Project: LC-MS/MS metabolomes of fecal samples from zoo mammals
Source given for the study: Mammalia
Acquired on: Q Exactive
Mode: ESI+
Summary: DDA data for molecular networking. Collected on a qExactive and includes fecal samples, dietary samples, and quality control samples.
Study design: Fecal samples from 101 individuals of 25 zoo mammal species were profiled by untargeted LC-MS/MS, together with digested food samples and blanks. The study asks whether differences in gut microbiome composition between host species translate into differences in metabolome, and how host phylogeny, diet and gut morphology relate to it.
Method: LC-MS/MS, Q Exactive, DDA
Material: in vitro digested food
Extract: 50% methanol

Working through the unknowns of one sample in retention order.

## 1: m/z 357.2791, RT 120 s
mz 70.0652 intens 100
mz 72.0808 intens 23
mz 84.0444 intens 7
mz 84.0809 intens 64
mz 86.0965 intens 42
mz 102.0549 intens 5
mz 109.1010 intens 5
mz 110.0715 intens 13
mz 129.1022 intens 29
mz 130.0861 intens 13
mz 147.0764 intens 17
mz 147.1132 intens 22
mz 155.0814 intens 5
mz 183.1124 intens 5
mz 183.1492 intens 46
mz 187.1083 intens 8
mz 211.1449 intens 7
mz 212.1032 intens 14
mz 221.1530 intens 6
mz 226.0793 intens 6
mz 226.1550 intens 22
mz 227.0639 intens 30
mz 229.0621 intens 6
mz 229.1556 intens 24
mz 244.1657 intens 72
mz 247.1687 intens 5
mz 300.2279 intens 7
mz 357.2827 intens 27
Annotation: Small ions: 155.0814 C7H11N2O2+, 147.1132 C6H15N2O2+, 147.0764 C5H11N2O3+, 130.0861 C6H12NO2+, 129.1022 C6H13N2O+, 110.0715 C5H8N3+, 109.1010 C8H13+, 102.0549 C4H8NO2+, 86.0965 C5H12N+, 84.0809 C5H10N+, 84.0444 C4H6NO+, 72.0808 C4H10N+, 70.0652 C4H8N+.

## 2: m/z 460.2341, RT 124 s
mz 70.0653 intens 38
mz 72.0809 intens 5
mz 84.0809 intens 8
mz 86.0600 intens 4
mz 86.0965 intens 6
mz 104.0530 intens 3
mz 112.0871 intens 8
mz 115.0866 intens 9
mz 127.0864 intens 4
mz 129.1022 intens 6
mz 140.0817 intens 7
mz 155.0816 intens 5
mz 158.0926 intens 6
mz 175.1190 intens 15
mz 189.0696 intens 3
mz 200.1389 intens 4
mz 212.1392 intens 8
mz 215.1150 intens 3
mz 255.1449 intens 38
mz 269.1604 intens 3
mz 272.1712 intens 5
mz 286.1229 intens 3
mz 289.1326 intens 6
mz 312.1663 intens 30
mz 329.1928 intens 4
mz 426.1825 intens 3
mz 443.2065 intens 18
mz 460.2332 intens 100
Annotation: Ion C18H34N7O5S+, likely [M+H]+ of C18H33N7O5S; structure open. Estimated probability 0.86.
Candidates for C18H33N7O5S [M+H]+, with the chance of each: CSCCC(N)C(=O)NCC(=O)N1CCCC1C(=O)NC(CCCNC(=N)N)C(=O)O (in silico): 14%; CSCCC(NC(=O)CN)C(=O)N1CCCC1C(=O)NC(CCCN=C(N)N)C(=O)O: 3%; something else: 83%
Peaks: m/z 460.2332 C18H34N7O5S+ precursor; m/z 443.2065 C18H31N6O5S+ (NH3 lost); m/z 329.1928 C13H25N6O4+; m/z 312.1663 C13H22N5O4+; m/z 289.1326 C11H21N4O3S+; m/z 286.1229 C12H20N3O3S+; m/z 272.1712 C11H22N5O3+; m/z 269.1604 C12H21N4O3+; m/z 255.1449 C11H19N4O3+; m/z 212.1392 C10H18N3O2+; m/z 200.1389 C9H18N3O2+; m/z 175.1190 C6H15N4O2+; m/z 158.0926 C6H12N3O2+; m/z 155.0816 C7H11N2O2+; m/z 140.0817 C6H10N3O+; m/z 129.1022 C6H13N2O+; m/z 127.0864 C6H11N2O+; m/z 115.0866 C5H11N2O+; m/z 112.0871 C5H10N3+; m/z 104.0530 C4H10NS+; m/z 86.0965 C5H12N+; m/z 86.0600 C4H8NO+; m/z 84.0809 C5H10N+; m/z 72.0809 C4H10N+; m/z 70.0653 C4H8N+

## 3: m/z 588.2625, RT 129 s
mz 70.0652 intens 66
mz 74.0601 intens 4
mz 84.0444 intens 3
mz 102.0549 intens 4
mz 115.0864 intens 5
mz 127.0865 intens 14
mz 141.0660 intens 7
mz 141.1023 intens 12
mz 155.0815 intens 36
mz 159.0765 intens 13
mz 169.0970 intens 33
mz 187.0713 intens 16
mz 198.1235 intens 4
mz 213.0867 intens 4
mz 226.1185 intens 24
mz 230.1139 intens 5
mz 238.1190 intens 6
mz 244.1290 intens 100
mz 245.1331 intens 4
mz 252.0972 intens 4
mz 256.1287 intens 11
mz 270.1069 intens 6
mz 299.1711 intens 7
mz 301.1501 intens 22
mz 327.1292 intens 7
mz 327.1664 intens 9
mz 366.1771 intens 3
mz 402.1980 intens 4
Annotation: Best ion formula, uncertain: C23H38N7O11+. Estimated probability 0.52.
Peaks: m/z 327.1664 C14H23N4O5+; m/z 299.1711 C13H23N4O4+; m/z 256.1287 C11H18N3O4+; m/z 244.1290 C10H18N3O4+; m/z 238.1190 C11H16N3O3+; m/z 226.1185 C10H16N3O3+; m/z 213.0867 C9H13N2O4+; m/z 187.0713 C7H11N2O4+; m/z 169.0970 C8H13N2O2+; m/z 159.0765 C6H11N2O3+; m/z 155.0815 C7H11N2O2+; m/z 141.1023 C7H13N2O+; m/z 141.0660 C6H9N2O2+; m/z 127.0865 C6H11N2O+; m/z 115.0864 C5H11N2O+; m/z 70.0652 C4H8N+
